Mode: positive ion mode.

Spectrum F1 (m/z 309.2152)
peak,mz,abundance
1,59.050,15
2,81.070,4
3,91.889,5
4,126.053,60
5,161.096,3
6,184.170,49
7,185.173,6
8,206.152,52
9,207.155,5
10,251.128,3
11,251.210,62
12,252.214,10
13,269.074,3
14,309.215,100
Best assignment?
Tentatively carboxymethyl-dimethyl-[3-(octanoylamino)propyl]azanium, CCCCCCCC(=O)NCCC[N+](C)(C)CC(=O)[O-] (C15H30N2O3, [M+Na]+). (p = 0.69). Elutes at 3.1 min.
Candidates for C15H30N2O3 [M+Na]+, with the chance of each: carboxymethyl-dimethyl-[3-(octanoylamino)propyl]azanium, CCCCCCCC(=O)NCCC[N+](C)(C)CC(=O)[O-]: 0.69; not listed: 0.31
Fragment ions: 309.215 C15H30N2NaO3+ precursor; 251.210 C13H28N2NaO+; 206.152 C11H21NNaO+; 184.170 C11H22NO+; 161.096 C11H13O+; 126.053 C4H9NNaO2+; 81.070 C6H9+; 59.050 C3H7O+

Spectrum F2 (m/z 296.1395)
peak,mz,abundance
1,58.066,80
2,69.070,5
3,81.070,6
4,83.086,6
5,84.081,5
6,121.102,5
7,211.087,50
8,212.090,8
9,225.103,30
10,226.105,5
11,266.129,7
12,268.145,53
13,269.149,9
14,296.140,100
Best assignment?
C17H18N3O2+; most likely C17H17N3O2 as [M+H]+. No structure assigned. (p = 0.83). Elutes at 3.1 min.
Fragment ions: 296.140 C17H18N3O2+ precursor; 268.145 C16H18N3O+; 266.129 C16H16N3O+; 225.103 C14H13N2O+; 211.087 C13H11N2O+; 121.102 C9H13+; 84.081 C5H10N+; 83.086 C6H11+; 81.070 C6H9+; 69.070 C5H9+; 58.066 C3H8N+

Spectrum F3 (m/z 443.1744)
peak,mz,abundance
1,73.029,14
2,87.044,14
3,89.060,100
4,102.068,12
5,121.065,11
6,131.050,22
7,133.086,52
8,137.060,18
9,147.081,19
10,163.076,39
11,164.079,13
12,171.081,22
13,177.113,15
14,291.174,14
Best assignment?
Small ions: 137.060 C8H9O2+, 133.086 C6H13O3+, 121.065 C8H9O+, 89.060 C4H9O2+, 87.044 C4H7O2+, 73.029 C3H5O2+. Possible markers: 133.086 (polyethylene glycol unit), 89.060 (polyethylene glycol unit). Elutes at 3.2 min.

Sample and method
Sample origin: Homo sapiens
Acquired on: Q Exactive
Preparation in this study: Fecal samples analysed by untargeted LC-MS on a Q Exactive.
Material: feces
Clinical group: inflammatory bowel disease
Title: IBD Stool Samples Metabolomics
